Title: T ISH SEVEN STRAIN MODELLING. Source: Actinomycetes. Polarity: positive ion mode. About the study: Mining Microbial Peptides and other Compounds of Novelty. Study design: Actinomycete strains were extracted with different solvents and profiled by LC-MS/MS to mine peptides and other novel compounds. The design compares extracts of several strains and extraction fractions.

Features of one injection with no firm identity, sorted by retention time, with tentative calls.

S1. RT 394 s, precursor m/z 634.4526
strong (>30%): 291.232 [C19H31O2+] 247.205 [C17H27O+] 133.084 [C6H13O3+]
medium (5-30%): 617.414 292.236 273.220 [C19H29O+] 265.169 253.143 [C14H21O4+] 248.207 239.144 [C17H19O+] 221.144 211.132 [C12H19O3+] 209.117 [C12H17O3+] 207.138 [C13H19O2+] 193.119 191.109 177.114 165.090 [C10H13O2+] 163.111 [C11H15O+] 149.097 [C10H13O+] 147.075 121.062
Annotation: Tentatively Nonoxynol-9, CCCCCCCCCc1ccc(OCCOCCOCCOCCOCCOCCOCCOCCOCCO)cc1 (C33H60O10, [M+NH4]+).
Chance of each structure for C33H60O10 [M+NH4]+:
  Nonoxynol-9, CCCCCCCCCc1ccc(OCCOCCOCCOCCOCCOCCOCCOCCOCCO)cc1 (0.51)
  CCC(C)CCC(CC)c1ccc(OCCOCCOCCOCCOCCOCCOCCOCCOCCO)cc1 (0.07)
  CCC(C)CC(C)(CC)c1ccc(OCCOCCOCCOCCOCCOCCOCCOCCOCCO)cc1 (0.06)
  CCCCCCC(C)(C)c1ccc(OCCOCCOCCOCCOCCOCCOCCOCCOCCO)cc1 (0.05)
  other (0.31)

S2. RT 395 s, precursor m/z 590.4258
strong (>30%): 291.232 [C19H31O2+] 247.205 [C17H27O+] 133.086
medium (5-30%): 587.404 573.396 [C31H57O9+ (loss of NH3)] 335.253 292.233 279.157 [C16H23O4+] 254.153 [C17H20NO+] 248.211 195.135 193.122 [C12H17O2+] 191.104 177.112 175.093 168.067 165.090 [C10H13O2+] 163.111 [C11H15O+] 149.096 [C10H13O+] 147.081 [C10H11O+] 135.080 [C9H11O+] 121.062
Annotation: Tentatively CCCCCCCCCc1ccc(OCCOCCOCCOCCOCCOCCOCCOCCO)cc1 or a related isomer (C31H56O9, [M+NH4]+). Likely class: Benzene and substituted derivatives.
Chance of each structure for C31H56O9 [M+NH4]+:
  CCCCCCC(C)(C)c1ccc(OCCOCCOCCOCCOCCOCCOCCOCCO)cc1 (0.19)
  CCCCCCCCCc1ccc(OCCOCCOCCOCCOCCOCCOCCOCCO)cc1 (0.19)
  other (0.62)

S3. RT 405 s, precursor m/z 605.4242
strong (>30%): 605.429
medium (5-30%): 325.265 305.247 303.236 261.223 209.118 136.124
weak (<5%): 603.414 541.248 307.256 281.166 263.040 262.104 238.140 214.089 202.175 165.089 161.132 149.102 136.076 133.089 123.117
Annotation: Fragments with one fitting formula: 161.132 C12H17+, 136.076 C8H10NO+, 123.117 C9H15+.

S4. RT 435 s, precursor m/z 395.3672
strong (>30%): 395.368 [C29H47+ precursor] 199.147 [C15H19+] 159.117 [C12H15+] 145.101 [C11H13+]
medium (5-30%): 255.211 [C19H27+] 227.184 213.163 [C16H21+] 173.133 [C13H17+] 171.116 [C13H15+] 160.119 157.103 148.120 147.119 135.117 [C10H15+] 133.100 [C10H13+] 131.087 [C10H11+] 123.116 [C9H15+] 119.082 109.101 [C8H13+] 107.082 105.069 [C8H9+] 95.087
Annotation: Best ion formula, uncertain: C29H47+. Likely class: Steroids and steroid derivatives.

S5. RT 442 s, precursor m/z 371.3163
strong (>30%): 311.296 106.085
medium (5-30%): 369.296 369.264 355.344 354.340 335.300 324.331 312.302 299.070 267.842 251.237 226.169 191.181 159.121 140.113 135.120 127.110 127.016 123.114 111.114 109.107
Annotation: Best ion formula, uncertain: C22H43O4+. Much of the strong signal is not assigned to this ion.

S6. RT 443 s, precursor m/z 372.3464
strong (>30%): 311.294 [C20H39O2+ (loss of C2H7NO)] 106.086 [C4H12NO2+]
medium (5-30%): 372.345 [C22H46NO3+ precursor] 370.295 354.340 312.300
weak (<5%): 355.330 354.291 315.182 313.301 313.239 312.272 288.172 123.113 121.105 117.052 109.104 107.089 95.089
Annotation: Best ion formula, uncertain: C22H46NO3+. This spectrum alone may not be enough to confirm it.

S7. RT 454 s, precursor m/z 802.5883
strong (>30%): 283.263 [C18H35O2+]
medium (5-30%): 284.267 133.083
weak (<5%): 802.579 [C40H84NO14+ precursor] 327.289 285.270 281.248 177.113
Annotation: [M+NH4]+ of C40H80O14; probably CCCCCCCCCCCCCCCC(=O)OCCOCCOCCOCCOCCOCCOCCOCCOCCOCCOCCOCCO or a near isomer. Likely class: Fatty Acyls.
Chance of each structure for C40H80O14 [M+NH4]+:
  CCCCCCCCCCCCCCCC(=O)OCCOCCOCCOCCOCCOCCOCCOCCOCCOCCOCCOCCO (0.71)
  other (0.29)

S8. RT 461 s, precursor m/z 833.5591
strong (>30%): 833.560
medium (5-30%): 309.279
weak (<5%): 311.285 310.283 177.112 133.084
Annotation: Best ion formula, uncertain: C42H82NaO14+. This ion alone may not settle the call.

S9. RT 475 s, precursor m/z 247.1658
strong (>30%): 124.086 [C6H10N3+]
medium (5-30%): 226.046 217.108 205.101 204.130 189.116 165.119 148.086 [C8H10N3+ (loss of C4H9N3)] 143.084 125.091 121.106 107.059 [C6H7N2+]
weak (<5%): 219.118
Annotation: Ion formula C12H19N6+; adduct and structure open. This scan alone may not settle the call.

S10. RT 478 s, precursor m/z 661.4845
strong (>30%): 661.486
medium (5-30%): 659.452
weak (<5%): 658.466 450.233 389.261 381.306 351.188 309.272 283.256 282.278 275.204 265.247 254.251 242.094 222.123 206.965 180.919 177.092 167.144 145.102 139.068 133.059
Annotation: Fragments with one fitting formula: 167.144 C11H19O+, 145.102 C11H13+.

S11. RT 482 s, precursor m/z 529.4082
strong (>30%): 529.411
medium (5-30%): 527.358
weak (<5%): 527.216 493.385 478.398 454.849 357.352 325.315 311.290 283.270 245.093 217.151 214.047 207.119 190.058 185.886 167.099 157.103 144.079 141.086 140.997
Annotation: Ion formula C28H58NaO7+; adduct and structure open. This ion alone may not settle the call.

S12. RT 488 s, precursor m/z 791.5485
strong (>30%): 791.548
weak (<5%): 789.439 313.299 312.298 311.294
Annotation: Ion formula C40H80NaO13+; adduct and structure open. This ion alone may not settle the call.

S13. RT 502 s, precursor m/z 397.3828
strong (>30%): 397.383 [C29H49+ precursor] 161.131 [C12H17+] 147.114 133.100 [C10H13+] 121.100 [C9H13+] 109.100 [C8H13+]
medium (5-30%): 257.226 [C19H29+] 229.194 [C17H25+] 215.176 203.181 [C15H23+] 201.162 [C15H21+] 189.163 [C14H21+] 187.148 [C14H19+] 175.149 [C13H19+] 173.131 [C13H17+] 159.116 [C12H15+] 151.146 [C11H19+] 149.132 [C11H17+] 135.118 [C10H15+] 123.113 119.084 [C9H11+] 95.083
Annotation: Ion formula C29H49+; adduct and structure open. Likely class: Steroids and steroid derivatives.
Chance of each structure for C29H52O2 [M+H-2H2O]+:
  CCC(CCC(C)C1CCC2C3CCC4CC(O)CCC4(C)C3CC(O)C12C)C(C)C (0.06)
  Stigmastane-3,6-diol, CCC(CCC(C)C1CCC2C3CC(O)C4CC(O)CCC4(C)C3CCC12C)C(C)C (0.05)
  other (0.89)

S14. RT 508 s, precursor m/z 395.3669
strong (>30%): 395.367 [C29H47+ precursor] 199.147 [C15H19+] 173.131 [C13H17+] 161.134 159.116 [C12H15+] 157.100 [C12H13+] 147.114 145.101 [C11H13+] 143.082 133.101 [C10H13+] 131.083 121.100 [C9H13+] 119.084 [C9H11+] 117.071 [C9H9+] 107.084 [C8H11+] 105.069 [C8H9+]
medium (5-30%): 255.216 213.161 201.157 185.132 [C14H17+] 135.118 95.083
Annotation: Best ion formula, uncertain: C29H47+.
Chance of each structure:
  Ikshusterol, CCC(CCC(C)C1CCC2C3C(O)C=C4CC(O)CCC4(C)C3CCC12C)C(C)C as [M+H-2H2O]+ (0.19)
  Stigmast-4-ene-3,6-diol, CCC(CCC(C)C1CCC2C3CC(O)C4=CC(O)CCC4(C)C3CCC12C)C(C)C as [M+H-2H2O]+ (0.04)
  CCC(CCC(C)C1CCC2C3C=CC4=CC=CCC4(C)C3CCC12C)C(C)C as [M+H]+ (0.04)
  other (0.73)

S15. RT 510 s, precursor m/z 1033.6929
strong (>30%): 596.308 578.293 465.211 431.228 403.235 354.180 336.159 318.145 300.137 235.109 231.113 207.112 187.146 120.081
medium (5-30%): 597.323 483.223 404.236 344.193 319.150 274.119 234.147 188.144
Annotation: Fragments with one fitting formula: 120.081 C8H10N+.

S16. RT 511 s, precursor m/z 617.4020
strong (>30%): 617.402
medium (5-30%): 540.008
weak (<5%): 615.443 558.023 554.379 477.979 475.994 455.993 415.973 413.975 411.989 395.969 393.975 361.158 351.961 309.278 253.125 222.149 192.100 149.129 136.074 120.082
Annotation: Fragments with one fitting formula: 120.082 C8H10N+.

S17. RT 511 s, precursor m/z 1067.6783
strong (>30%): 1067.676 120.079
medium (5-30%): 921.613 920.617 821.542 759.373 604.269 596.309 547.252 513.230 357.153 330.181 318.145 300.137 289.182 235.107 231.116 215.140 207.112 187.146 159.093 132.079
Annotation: Mass differences fit C6H10O4 to 921.613.

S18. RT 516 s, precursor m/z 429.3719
strong (>30%): 429.371
medium (5-30%): 427.365 426.366 412.366 411.361 [C29H47O+ (loss of H2O)] 393.352 [C29H45+ (loss of 2 H2O)] 253.195 213.163 [C16H21+] 201.160 189.128 [C13H17O+] 187.147 [C14H19+] 175.111 [C12H15O+] 173.130 171.115 [C13H15+] 163.112 [C11H15O+] 159.115 [C12H15+] 157.102 149.132 [C11H17+] 147.116 [C11H15+] 123.117 [C9H15+] 109.103 95.085 [C7H11+]
Annotation: Ion C29H49O2+, likely [M+H]+ of C29H48O2; structure open.
Chance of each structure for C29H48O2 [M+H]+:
  CCC(CCC(C)C1CCC2C3C(=O)C=C4CC(O)CCC4(C)C3CCC12C)C(C)C (0.32)
  CCC(CCC(C)C1CCC2C3C(C=O)=C4CC(O)CCC4(C)C3CCC12C)C(C)C (0.14)
  Stigmastane-3,6-dione, CCC(CCC(C)C1CCC2C3CC(=O)C4CC(=O)CCC4(C)C3CCC12C)C(C)C (0.11)
  CCC(CCC(C)C1CCC2C3C(=O)C(=O)C4CCCCC4(C)C3CCC12C)C(C)C (0.03)
  other (0.40)

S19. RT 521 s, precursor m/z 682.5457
strong (>30%): 339.326 [C22H43O2+]
medium (5-30%): 340.331 311.295 [C20H39O2+]
weak (<5%): 680.465 341.329 310.278 309.302 309.280 283.260 134.096 133.081
Annotation: Ion C36H76NO10+, likely [M+NH4]+ of C36H72O10; structure open. This scan alone may not settle the call.
Chance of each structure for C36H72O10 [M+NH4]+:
  CCCCCCCCCCCCCCCCCCCC(=O)OCCOCCOCCOCCOCCOCCOCCOCCO (in silico) (0.18)
  CCCCCCCCC=CCCCCCCCCOCCOCCOCCOCCOCCOCCOCCOCCOCCO (0.03)
  other (0.79)

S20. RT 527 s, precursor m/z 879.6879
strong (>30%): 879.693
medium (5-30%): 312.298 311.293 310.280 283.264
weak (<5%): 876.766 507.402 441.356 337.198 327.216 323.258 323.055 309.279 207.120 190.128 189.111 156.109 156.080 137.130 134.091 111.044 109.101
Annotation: Fragments with one fitting formula: 109.101 C8H13+.

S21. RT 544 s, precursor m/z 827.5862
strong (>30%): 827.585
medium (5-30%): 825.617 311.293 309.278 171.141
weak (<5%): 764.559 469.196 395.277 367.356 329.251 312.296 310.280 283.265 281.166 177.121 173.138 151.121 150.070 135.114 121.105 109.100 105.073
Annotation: Fragments with one fitting formula: 173.138 C7H17N4O+.

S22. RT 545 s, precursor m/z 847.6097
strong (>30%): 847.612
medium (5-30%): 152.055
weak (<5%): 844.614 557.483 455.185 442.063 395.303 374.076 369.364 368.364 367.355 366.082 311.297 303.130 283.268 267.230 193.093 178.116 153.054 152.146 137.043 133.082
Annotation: Best ion formula, uncertain: C44H88NaO13+. This ion alone may not settle the call.
